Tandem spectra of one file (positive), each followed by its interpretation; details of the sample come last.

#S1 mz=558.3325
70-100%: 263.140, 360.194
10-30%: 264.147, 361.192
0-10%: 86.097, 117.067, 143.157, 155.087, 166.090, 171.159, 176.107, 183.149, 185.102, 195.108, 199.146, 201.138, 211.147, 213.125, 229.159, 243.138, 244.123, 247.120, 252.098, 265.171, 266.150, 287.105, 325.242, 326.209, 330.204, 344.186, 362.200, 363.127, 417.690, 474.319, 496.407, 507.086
Tentatively CC(C)C(N)C(=O)NC(C(=O)N1CCCC1C(=O)N1CCCC1C(=O)NC(Cc1ccccc1)C(=O)O)C(C)C or a related isomer (C29H43N5O6, [M+H]+). Class: Polypeptides. Observed at 2.7 min.
Chance of each structure for C29H43N5O6 [M+H]+: CC(C)C(N)C(=O)NC(C(=O)N1CCCC1C(=O)N1CCCC1C(=O)NC(Cc1ccccc1)C(=O)O)C(C)C (63%) | other (37%)
Peak assignments: 360.194: C19H26N3O4+ | 344.186: C20H26NO4+ | 252.098: C11H14N3O4+ | 244.123: C5H18N5O6+ | 199.146: C10H19N2O2+ | 195.108: C5H15N4O4+ | 183.149: C10H19N2O+ | 171.159: C8H19N4+

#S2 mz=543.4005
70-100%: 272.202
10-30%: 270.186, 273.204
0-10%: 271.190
Tentative composition C36H51N2O2+. Observed at 4.6 min.
Peak assignments: 272.202: C18H26NO+ | 270.186: C18H24NO+

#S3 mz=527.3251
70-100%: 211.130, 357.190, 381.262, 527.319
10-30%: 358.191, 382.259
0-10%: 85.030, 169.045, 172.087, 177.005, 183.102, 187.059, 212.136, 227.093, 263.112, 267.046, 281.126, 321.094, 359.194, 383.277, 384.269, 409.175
[M+Na]+ of C26H48O9; probably Rha-C10-C10, CCCCCCCC(CC(=O)O)OC(=O)CC(CCCCCCC)OC1OC(C)C(O)C(O)C1O or a near isomer. Class: Fatty Acyls. Observed at 5.2 min.
Chance of each structure for C26H48O9 [M+Na]+: Rha-C10-C10, CCCCCCCC(CC(=O)O)OC(=O)CC(CCCCCCC)OC1OC(C)C(O)C(O)C1O (80%) | other (20%)
Peak assignments: 527.319: C26H48NaO9+ (precursor) | 381.262: C20H38NaO5+ | 211.130: C10H20NaO3+ | 177.005: C5H5O7+ | 169.045: C6H10NaO4+

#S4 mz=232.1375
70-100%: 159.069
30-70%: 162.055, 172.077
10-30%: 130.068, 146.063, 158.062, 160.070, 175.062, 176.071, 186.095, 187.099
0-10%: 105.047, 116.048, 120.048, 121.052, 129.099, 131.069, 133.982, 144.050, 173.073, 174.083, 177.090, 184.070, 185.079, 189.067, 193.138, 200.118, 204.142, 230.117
Tentative composition C14H18NO2+. Observed at 3.5 min.
Peak assignments: 176.071: C10H10NO2+ | 172.077: C11H10NO+ | 162.055: C9H8NO2+ | 158.062: C10H8NO+ | 116.048: C8H6N+

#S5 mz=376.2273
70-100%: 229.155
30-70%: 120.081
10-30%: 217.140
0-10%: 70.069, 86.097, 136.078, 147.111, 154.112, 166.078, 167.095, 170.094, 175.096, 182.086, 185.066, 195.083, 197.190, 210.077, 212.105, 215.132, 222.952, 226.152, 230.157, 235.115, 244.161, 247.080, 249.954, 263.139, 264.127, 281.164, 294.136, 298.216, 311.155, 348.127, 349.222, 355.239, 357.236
Tentative composition C20H30N3O4+. This scan alone may not settle the call. Observed at 2.7 min.
Chance of each structure for C20H29N3O4 [M+H]+: Phe-Pro-Ile, CCC(C)C(NC(=O)C1CCCN1C(=O)C(N)Cc1ccccc1)C(=O)O (21%) | CC(C)C(NC(=O)C1CCN(C(=O)C(N)Cc2ccccc2)CC1)C(=O)O (4%) | other (75%)
Peak assignments: 281.164: C18H21N2O+ | 263.139: C14H19N2O3+ | 229.155: C11H21N2O3+ | 226.152: C11H20N3O2+ | 210.077: C10H12NO4+ | 175.096: C8H15O4+ | 147.111: C6H15N2O2+ | 120.081: C8H10N+

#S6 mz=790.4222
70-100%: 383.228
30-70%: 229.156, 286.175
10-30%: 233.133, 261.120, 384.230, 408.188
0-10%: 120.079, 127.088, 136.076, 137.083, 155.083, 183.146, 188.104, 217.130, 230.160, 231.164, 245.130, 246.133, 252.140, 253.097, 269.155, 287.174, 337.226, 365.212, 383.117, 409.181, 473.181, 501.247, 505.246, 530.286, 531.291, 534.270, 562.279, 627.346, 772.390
[M+H]+ of C41H55N7O9; probably CCC(C)C(NC(=O)C1CCCN1C(=O)CNC(=O)C1CCCN1C(=O)C(Cc1ccccc1)NC(=O)C1CCCN1C(=O)C(N)Cc1ccc(O)cc1)C(=O)O or a near isomer. Observed at 3.0 min.
Chance of each structure for C41H55N7O9 [M+H]+: CCC(C)C(NC(=O)C1CCCN1C(=O)CNC(=O)C1CCCN1C(=O)C(Cc1ccccc1)NC(=O)C1CCCN1C(=O)C(N)Cc1ccc(O)cc1)C(=O)O (71%) | other (29%)
Peak assignments: 261.120: C9H17N4O5+ | 229.156: C11H21N2O3+ | 217.130: C8H17N4O3+ | 155.083: C7H11N2O2+ | 127.088: C6H11N2O+ | 120.079: C8H10N+

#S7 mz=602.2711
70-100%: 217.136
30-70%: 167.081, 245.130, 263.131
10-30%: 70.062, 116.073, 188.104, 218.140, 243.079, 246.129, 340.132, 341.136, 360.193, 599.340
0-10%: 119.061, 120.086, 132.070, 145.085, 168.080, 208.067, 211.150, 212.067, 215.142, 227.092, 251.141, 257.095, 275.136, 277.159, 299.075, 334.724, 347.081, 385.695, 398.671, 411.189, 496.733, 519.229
Ion C29H40N5O7S+, likely [M+H]+ of C29H39N5O7S; structure open. This scan alone may not settle the call. Observed at 3.0 min.
Chance of each structure for C29H39N5O7S [M+H]+: CSCCC(NC(=O)C1CCC(=O)N1)C(=O)N1CCCC1C(=O)NC(Cc1ccccc1)C(=O)N1CCCC1C(=O)O (in silico) (16%) | other (84%)
Peak assignments: 347.081: C15H15N4O4S+ | 167.081: C8H11N2O2+ | 145.085: C7H13O3+ | 120.086: C5H14NS+ | 119.061: C7H7N2+

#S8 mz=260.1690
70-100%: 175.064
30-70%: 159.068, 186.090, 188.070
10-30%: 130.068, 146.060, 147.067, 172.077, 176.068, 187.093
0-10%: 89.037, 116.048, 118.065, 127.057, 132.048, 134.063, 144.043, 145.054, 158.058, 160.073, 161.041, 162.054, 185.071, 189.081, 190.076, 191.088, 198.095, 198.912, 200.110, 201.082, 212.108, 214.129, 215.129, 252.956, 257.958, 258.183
Reads as calcium adduct ion (CaC15H26N+). Observed at 3.5 min.

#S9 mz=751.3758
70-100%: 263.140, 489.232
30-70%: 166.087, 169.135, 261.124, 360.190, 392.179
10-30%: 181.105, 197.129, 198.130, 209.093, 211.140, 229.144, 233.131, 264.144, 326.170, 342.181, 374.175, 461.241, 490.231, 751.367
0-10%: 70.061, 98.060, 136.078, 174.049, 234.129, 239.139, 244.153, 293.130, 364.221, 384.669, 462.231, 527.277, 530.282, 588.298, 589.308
Tentative composition C38H51N6O10+. This scan alone may not settle the call. Observed at 2.8 min.
Chance of each structure for C38H50N6O10 [M+H]+: CC(C)C(NC(=O)C1CCCN1C(=O)C(N)Cc1ccc(O)cc1)C(=O)NC(CCC(=O)O)C(=O)N1CCCC1C(=O)NC(Cc1ccccc1)C(=O)O (42%) | other (58%)
Peak assignments: 751.367: C38H51N6O10+ (precursor) | 261.124: C14H17N2O3+ | 239.139: C12H19N2O3+ | 234.129: C17H16N+ | 211.140: C6H19N4O4+ | 209.093: C10H13N2O3+ | 197.129: C10H17N2O2+ | 169.135: C9H17N2O+ | 166.087: C9H12NO2+ | 98.060: C5H8NO+

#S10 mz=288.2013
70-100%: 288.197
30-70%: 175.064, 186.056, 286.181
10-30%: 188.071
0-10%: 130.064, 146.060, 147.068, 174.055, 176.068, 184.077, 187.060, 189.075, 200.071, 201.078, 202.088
Reads as calcium adduct ion (CaC17H30N+). Observed at 5.0 min.

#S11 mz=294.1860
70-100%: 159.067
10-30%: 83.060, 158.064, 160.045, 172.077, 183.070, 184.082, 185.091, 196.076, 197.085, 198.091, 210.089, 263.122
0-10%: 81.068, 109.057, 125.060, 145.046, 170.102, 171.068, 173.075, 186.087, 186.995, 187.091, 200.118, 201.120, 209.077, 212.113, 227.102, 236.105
Tentative composition C18H25NNaO+. This scan alone may not settle the call. Observed at 4.6 min.

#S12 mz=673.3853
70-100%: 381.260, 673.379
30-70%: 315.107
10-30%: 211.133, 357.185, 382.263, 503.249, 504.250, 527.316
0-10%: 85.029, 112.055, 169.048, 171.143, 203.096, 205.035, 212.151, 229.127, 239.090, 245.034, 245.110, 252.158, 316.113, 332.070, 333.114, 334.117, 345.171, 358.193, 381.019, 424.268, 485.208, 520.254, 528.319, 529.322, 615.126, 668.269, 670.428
Tentatively Rha-Rha-C10-C10, CCCCCCCC(CC(=O)O)OC(=O)CC(CCCCCCC)OC1OC(C)C(O)C(O)C1OC1OC(C)C(O)C(O)C1O or a related isomer (C32H58O13, [M+Na]+). Class: Fatty Acyls. Observed at 4.9 min.
Chance of each structure for C32H58O13 [M+Na]+: Rha-Rha-C10-C10, CCCCCCCC(CC(=O)O)OC(=O)CC(CCCCCCC)OC1OC(C)C(O)C(O)C1OC1OC(C)C(O)C(O)C1O (65%) | CCCCCCCC(CC(=O)O)OC(=O)CC(CCCCCCC)OC1OC(C)C(O)C(OC2OC(C)C(O)C(O)C2O)C1O (6%) | CCCCCCCC(CC(=O)O)OC(=O)CC(CCCCCCC)OC1(OC2OC(C)C(O)C(O)C2O)COC(C)C(O)C1O (5%) | CCCCCC(C)C(CC(=O)O)OC(=O)CC(OC1OC(C)C(O)C(O)C1OC1OC(C)C(O)C(O)C1O)C(C)CCCCC (4%) | other (20%)
Peak assignments: 673.379: C32H58NaO13+ (precursor) | 527.316: C26H48NaO9+

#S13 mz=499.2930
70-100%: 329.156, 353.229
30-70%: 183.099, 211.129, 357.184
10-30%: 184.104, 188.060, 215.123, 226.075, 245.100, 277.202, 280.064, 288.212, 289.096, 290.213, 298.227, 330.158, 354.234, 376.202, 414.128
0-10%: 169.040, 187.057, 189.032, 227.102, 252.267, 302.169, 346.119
Tentatively CCCCCCCC(CC(=O)O)OC(=O)CC(CCCCC)OC1OC(C)C(O)C(O)C1O or a related isomer (C24H44O9, [M+Na]+). Class: Fatty Acyls. Observed at 4.8 min.
Chance of each structure for C24H44O9 [M+Na]+: CCCCCCCC(CC(=O)O)OC(=O)CC(CCCCC)OC1OC(C)C(O)C(O)C1O (14%) | CCCCCCCC(CC(=O)OC(CCCCC)CC(=O)O)OC1OC(C)C(O)C(O)C1O (in silico) (5%) | other (81%)
Peak assignments: 357.184: C16H30NaO7+ | 353.229: C18H34NaO5+ | 277.202: C14H29O5+ | 211.129: C10H20NaO3+ | 187.057: C6H12NaO5+ | 183.099: C8H16NaO3+

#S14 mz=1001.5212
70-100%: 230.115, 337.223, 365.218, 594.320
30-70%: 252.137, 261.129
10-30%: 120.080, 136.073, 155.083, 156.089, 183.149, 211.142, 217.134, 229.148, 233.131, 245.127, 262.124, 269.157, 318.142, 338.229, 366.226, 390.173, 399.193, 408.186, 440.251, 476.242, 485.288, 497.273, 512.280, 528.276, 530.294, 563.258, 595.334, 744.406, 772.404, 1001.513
Tentative composition C50H69N10O12+. This scan alone may not settle the call. Observed at 2.9 min.
Chance of each structure for C50H68N10O12 [M+H]+: CCC(C)C(NC(=O)C1CCCN1C(=O)CNC(=O)C1CCCN1C(=O)C(Cc1ccccc1)NC(=O)C1CCCN1C(=O)C(N)Cc1ccc(O)cc1)C(=O)N1CCCC1C(=O)NC(CC(N)=O)C(=O)O (13%) | other (87%)
Peak assignments: 1001.513: C50H69N10O12+ (precursor) | 217.134: C13H17N2O+ | 183.149: C10H19N2O+ | 155.083: C7H11N2O2+ | 136.073: C3H10N3O3+ | 120.080: C8H10N+

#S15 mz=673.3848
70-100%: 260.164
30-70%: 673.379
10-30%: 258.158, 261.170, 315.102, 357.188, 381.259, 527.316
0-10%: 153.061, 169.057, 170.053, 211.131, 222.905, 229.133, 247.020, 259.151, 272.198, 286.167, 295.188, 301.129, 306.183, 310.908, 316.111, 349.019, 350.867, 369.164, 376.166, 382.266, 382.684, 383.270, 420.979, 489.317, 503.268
Ion C32H58NaO13+, likely [M+Na]+ of C32H58O13; structure open. This scan alone may not settle the call. Observed at 4.4 min.
Chance of each structure for C32H58O13 [M+Na]+: Rha-Rha-C10-C10, CCCCCCCC(CC(=O)O)OC(=O)CC(CCCCCCC)OC1OC(C)C(O)C(O)C1OC1OC(C)C(O)C(O)C1O (47%) | CCCCCCCC(CC(=O)O)OC(=O)CC(CCCCCCC)OC1OC(C)C(O)C(OC2OC(C)C(O)C(O)C2O)C1O (4%) | CCCCCCCC(CC(=O)O)OC(=O)CC(CCCCCCC)OC1(OC2OC(C)C(O)C(O)C2O)COC(C)C(O)C1O (4%) | CCCCCC(C)C(CC(=O)O)OC(=O)CC(OC1OC(C)C(O)C(O)C1OC1OC(C)C(O)C(O)C1O)C(C)CCCCC (3%) | other (42%)
Peak assignments: 673.379: C32H58NaO13+ (precursor) | 527.316: C26H48NaO9+

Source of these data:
Organism: Pseudomonas aeruginosa
Instrument: microTOF LC
Genotype: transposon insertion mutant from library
Strain: PA14
Extract: ethyl acetate/methanol
Project: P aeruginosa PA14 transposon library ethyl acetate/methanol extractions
